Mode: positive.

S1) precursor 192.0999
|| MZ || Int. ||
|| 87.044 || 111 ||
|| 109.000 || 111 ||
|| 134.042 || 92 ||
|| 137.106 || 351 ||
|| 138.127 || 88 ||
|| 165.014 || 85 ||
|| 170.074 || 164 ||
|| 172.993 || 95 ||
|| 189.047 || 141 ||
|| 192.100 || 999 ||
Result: Fragments with one fitting formula: 87.044 C4H7O2+. Formula: undetermined. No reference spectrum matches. Eluted at 104 s.

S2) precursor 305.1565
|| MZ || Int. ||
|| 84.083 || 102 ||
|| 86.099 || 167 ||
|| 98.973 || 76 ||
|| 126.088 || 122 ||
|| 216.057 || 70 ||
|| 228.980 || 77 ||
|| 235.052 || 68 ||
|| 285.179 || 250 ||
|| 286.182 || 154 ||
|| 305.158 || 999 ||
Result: Ion formula probably C12H26NaO7+. This ion alone may not settle the call. Eluted at 100 s.

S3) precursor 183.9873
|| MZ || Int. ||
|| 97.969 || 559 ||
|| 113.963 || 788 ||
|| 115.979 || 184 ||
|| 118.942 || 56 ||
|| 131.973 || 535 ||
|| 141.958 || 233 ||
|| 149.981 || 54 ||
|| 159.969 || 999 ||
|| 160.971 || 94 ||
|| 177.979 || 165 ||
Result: Likely inorganic or metal-containing ion. Eluted at 97 s.

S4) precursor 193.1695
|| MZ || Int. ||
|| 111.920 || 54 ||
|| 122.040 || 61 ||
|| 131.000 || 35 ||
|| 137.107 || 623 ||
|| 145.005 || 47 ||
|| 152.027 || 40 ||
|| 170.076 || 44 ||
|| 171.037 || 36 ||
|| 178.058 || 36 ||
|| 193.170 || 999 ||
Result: Neutral losses: C4H8 to 137.107. Fragments with one fitting formula: 137.107 C8H13N2+. Candidate ion formulas, none certain: C12H21N2+ (score 0.14, explains 26%). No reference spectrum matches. Eluted at 98 s.

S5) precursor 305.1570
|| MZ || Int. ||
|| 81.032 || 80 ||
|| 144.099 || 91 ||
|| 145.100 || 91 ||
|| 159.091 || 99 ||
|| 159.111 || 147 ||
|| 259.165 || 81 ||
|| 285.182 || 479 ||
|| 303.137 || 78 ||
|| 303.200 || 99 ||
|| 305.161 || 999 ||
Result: Formula: undetermined. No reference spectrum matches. Eluted at 98 s.

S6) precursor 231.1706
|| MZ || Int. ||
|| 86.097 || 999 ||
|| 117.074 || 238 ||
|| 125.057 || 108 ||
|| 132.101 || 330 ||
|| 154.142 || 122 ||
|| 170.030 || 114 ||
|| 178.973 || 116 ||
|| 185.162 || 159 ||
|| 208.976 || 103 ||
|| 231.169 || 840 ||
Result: Fragments with one fitting formula: 86.097 C5H12N+. Commonly read as 86.097 (leucine or isoleucine immonium), though other structures fit. Formula: undetermined. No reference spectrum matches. Eluted at 91 s.

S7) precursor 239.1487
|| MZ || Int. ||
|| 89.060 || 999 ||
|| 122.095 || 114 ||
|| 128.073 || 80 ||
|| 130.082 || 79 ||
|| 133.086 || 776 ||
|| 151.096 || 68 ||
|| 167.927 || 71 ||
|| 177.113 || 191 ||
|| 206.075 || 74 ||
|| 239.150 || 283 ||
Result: [M+H]+ of C10H22O6; best candidate, uncertain: pentaethylene glycol, OCCOCCOCCOCCOCCO. Eluted at 90 s.
Ranked candidates for C10H22O6 [M+H]+: pentaethylene glycol, OCCOCCOCCOCCOCCO, p=52% | other, p=48%
Peak formulas, by exact mass: 239.150 precursor | 177.113 C8H17O4+ (C2H6O2 lost) | 151.096 C6H15O4+ (C4H8O2 lost) | 133.086 C6H13O3+ | 89.060 C4H9O2+

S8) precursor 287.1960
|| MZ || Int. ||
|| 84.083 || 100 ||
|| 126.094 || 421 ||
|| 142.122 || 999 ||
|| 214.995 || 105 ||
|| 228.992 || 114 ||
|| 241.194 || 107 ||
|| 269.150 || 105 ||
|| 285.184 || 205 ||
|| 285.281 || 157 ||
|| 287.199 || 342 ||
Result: Ion formula probably C14H27N2O4+. Eluted at 95 s.

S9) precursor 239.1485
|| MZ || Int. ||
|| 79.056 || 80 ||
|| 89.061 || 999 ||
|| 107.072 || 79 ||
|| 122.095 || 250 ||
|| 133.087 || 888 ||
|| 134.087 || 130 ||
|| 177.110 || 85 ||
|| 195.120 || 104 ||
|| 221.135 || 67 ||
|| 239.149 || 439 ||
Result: Ion formula probably C10H23O6+. Eluted at 88 s.

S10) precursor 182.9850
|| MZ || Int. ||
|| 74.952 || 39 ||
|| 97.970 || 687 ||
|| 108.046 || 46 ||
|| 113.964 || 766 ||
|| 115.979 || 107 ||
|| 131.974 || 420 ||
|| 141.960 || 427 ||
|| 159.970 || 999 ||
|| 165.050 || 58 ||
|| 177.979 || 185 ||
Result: Likely inorganic or metal-containing ion. Eluted at 86 s.

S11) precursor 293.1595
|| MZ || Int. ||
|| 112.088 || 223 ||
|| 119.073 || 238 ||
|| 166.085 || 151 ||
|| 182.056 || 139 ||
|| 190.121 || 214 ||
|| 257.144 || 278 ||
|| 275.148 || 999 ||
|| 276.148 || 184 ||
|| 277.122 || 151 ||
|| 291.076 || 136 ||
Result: Neutral losses: H2O to 275.148. Formula: undetermined. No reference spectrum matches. Eluted at 86 s.

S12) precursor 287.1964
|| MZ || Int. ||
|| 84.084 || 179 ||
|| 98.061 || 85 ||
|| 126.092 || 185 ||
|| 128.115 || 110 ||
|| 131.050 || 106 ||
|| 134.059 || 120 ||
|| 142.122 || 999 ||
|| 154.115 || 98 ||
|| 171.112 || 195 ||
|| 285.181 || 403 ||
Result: Ion formula probably C14H27N2O4+. Eluted at 87 s.
Peak formulas, by exact mass: 142.122 C8H16NO+ | 126.092 C7H12NO+ | 98.061 C5H8NO+

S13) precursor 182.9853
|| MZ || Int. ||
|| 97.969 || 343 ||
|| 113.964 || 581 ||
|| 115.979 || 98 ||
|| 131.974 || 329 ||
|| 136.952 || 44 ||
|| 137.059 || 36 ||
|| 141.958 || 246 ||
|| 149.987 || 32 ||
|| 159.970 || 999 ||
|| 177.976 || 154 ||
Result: Likely inorganic or metal-containing ion. Eluted at 85 s.

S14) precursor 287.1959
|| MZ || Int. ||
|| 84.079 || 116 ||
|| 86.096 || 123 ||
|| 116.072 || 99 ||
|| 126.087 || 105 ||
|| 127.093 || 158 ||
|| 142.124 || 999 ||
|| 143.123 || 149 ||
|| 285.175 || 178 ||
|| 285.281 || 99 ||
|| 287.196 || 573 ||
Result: Ion formula probably C14H27N2O4+. Eluted at 94 s.

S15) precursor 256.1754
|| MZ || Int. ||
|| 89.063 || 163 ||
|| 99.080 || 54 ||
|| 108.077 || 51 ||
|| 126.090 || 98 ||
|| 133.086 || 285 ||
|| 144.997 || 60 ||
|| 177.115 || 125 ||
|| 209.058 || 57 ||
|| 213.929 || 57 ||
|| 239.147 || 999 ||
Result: Ion formula probably C10H26NO6+. This ion alone may not settle the call. Eluted at 92 s.

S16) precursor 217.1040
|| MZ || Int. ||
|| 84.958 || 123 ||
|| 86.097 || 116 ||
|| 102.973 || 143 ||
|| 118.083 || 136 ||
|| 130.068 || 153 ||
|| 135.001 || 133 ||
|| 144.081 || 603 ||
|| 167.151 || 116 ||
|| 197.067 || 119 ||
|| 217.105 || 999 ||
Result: Formula: undetermined. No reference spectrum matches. Eluted at 102 s.

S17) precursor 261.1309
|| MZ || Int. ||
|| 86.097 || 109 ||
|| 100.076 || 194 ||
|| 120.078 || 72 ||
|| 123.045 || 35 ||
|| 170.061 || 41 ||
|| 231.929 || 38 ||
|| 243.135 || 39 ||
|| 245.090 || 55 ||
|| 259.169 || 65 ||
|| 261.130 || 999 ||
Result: Fragments with one fitting formula: 86.097 C5H12N+. Commonly read as 86.097 (leucine or isoleucine immonium), though other structures fit. Formula: undetermined. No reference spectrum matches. Eluted at 104 s.

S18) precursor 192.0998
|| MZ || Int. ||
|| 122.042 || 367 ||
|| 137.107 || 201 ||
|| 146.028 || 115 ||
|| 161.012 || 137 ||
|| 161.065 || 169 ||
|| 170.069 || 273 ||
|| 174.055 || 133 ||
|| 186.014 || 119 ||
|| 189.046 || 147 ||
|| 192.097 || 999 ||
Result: Formula: undetermined. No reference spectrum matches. Eluted at 105 s.

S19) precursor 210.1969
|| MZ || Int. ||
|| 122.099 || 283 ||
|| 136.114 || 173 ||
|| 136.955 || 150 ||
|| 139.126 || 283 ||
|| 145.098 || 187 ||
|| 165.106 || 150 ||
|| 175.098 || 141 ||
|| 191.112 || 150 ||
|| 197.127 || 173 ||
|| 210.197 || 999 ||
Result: Formula: undetermined. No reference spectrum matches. Eluted at 93 s.

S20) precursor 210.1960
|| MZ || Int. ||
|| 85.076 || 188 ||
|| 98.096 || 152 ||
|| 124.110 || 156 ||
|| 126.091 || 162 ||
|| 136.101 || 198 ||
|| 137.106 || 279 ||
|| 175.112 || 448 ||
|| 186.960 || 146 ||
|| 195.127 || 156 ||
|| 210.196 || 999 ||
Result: Fragments with one fitting formula: 98.096 C6H12N+, 85.076 C4H9N2+. Formula: undetermined. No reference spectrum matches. Eluted at 94 s.

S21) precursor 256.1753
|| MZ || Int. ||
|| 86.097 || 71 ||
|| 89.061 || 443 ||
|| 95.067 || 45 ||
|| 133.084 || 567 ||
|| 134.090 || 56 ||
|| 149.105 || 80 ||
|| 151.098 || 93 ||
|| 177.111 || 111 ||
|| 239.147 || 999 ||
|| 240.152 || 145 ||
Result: Composition C10H26NO6+; not identified further. This ion alone may not settle the call. Eluted at 91 s.

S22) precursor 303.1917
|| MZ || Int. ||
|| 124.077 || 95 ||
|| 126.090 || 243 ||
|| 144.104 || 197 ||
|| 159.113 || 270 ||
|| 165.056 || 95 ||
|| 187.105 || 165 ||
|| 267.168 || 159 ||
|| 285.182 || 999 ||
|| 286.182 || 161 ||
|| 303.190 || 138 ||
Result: Ion C14H27N2O5+, likely [M+H]+ of C14H26N2O5; structure open. Eluted at 86 s.
Peak formulas, by exact mass: 303.190 precursor | 285.182 C14H25N2O4+ (H2O lost) | 159.113 C7H15N2O2+

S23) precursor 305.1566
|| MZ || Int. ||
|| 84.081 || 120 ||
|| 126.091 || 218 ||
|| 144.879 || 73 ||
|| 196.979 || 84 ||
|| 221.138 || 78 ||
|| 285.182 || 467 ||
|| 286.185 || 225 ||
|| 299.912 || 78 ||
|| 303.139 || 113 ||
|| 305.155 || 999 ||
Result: Fragments with one fitting formula: 84.081 C5H10N+. Commonly read as 84.081 (lysine or pipecolate immonium), though other structures fit. Formula: undetermined. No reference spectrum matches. Eluted at 98 s.

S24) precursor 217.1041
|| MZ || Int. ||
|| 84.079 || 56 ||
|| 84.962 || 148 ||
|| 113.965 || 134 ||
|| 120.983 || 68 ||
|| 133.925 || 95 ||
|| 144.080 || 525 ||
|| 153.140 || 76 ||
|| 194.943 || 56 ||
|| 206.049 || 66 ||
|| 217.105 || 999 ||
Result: Formula: undetermined. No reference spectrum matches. Eluted at 100 s.

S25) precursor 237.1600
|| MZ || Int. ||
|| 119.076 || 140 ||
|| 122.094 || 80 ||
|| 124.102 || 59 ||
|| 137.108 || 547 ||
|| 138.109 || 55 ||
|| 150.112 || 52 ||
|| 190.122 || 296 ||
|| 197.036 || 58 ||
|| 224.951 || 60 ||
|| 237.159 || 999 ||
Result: Ion C13H21N2O2+, likely [M+H]+ of C13H20N2O2; structure open. Eluted at 105 s.
Peak formulas, by exact mass: 237.159 precursor | 190.122 C12H16NO+ (CH5NO lost) | 137.108 C8H13N2+

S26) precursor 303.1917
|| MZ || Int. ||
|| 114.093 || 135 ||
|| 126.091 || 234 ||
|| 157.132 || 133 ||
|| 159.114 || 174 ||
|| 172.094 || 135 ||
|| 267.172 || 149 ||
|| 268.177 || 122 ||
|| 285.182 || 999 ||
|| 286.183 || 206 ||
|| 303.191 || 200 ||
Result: Composition C14H27N2O5+; not identified further. A better scan would help confirm this. Eluted at 87 s.

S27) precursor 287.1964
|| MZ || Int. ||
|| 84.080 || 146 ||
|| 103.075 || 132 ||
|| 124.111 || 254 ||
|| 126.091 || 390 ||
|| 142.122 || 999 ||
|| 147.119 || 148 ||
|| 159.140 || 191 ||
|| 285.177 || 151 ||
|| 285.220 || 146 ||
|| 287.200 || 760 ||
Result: Fragments with one fitting formula: 126.091 C7H12NO+, 103.075 C5H11O2+, 84.080 C5H10N+. Candidate ion formulas, none certain: C14H27N2O4+ (score 0.16, explains 38%). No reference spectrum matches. Eluted at 96 s.

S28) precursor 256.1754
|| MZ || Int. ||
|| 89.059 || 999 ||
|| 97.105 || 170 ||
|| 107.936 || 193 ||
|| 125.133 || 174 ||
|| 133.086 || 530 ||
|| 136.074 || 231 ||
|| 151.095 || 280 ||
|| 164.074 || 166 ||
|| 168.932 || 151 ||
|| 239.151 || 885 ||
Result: Ion formula probably C10H26NO6+. Eluted at 97 s.

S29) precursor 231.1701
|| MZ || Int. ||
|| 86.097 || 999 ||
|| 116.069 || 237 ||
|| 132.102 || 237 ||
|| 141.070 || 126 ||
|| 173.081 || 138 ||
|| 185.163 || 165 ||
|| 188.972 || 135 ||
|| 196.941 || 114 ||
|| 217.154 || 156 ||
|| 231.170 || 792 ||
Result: Ion C11H23N2O3+, likely [M+H]+ of C11H22N2O3; structure open. Eluted at 91 s.

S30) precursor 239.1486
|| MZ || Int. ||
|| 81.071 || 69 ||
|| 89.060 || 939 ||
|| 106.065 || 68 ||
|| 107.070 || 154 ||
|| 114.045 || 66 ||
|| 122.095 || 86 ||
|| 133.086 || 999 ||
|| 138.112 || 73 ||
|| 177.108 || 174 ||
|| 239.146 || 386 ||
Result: Tentatively pentaethylene glycol, OCCOCCOCCOCCOCCO or a related isomer (C10H22O6, [M+H]+). A better scan would help confirm this. Eluted at 89 s.
Ranked candidates for C10H22O6 [M+H]+: pentaethylene glycol, OCCOCCOCCOCCOCCO, p=27% | other, p=73%
Peak formulas, by exact mass: 239.146 precursor | 133.086 C6H13O3+ | 107.070 C4H11O3+ | 89.060 C4H9O2+ | 81.071 C6H9+

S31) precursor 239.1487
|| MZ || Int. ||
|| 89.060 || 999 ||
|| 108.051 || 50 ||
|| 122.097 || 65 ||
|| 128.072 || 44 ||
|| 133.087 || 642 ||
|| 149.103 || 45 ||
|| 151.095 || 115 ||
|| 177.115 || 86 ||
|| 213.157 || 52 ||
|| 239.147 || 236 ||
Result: Tentatively pentaethylene glycol, OCCOCCOCCOCCOCCO or a related isomer (C10H22O6, [M+H]+). A better scan would help confirm this. Eluted at 91 s.
Ranked candidates for C10H22O6 [M+H]+: pentaethylene glycol, OCCOCCOCCOCCOCCO, p=37% | other, p=63%
Peak formulas, by exact mass: 239.147 precursor | 89.060 C4H9O2+

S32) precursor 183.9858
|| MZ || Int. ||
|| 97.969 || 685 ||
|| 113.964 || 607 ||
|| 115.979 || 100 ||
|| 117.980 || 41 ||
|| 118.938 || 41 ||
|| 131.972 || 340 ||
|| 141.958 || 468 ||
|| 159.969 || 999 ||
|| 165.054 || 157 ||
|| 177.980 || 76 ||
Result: Likely inorganic or metal-containing ion. Eluted at 97 s.

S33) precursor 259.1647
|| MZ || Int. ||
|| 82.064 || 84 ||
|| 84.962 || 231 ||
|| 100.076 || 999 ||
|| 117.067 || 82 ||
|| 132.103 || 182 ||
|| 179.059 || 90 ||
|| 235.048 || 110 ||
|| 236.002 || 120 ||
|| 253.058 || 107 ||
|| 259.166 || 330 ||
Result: Ion C12H23N2O4+, likely [M+H]+ of C12H22N2O4; structure open. Likely class: Carboxylic acids and derivatives. Eluted at 106 s.
Peak formulas, by exact mass: 259.166 precursor | 100.076 C5H10NO+ | 82.064 C5H8N+

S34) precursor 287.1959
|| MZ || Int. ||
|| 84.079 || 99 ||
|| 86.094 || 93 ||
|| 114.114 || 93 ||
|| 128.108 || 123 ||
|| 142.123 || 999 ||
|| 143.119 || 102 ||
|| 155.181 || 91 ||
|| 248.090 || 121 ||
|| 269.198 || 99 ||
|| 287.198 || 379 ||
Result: Ion C14H27N2O4+, likely [M+H]+ of C14H26N2O4; structure open. Likely class: Carboxylic acids and derivatives. Eluted at 93 s.
Peak formulas, by exact mass: 287.198 precursor | 143.119 C7H15N2O+ | 142.123 C8H16NO+ | 128.108 C7H14NO+

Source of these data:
Organism or sample type: Homo sapiens
Instrument: maXis
Method: maXis QTOF LC-MS
Title: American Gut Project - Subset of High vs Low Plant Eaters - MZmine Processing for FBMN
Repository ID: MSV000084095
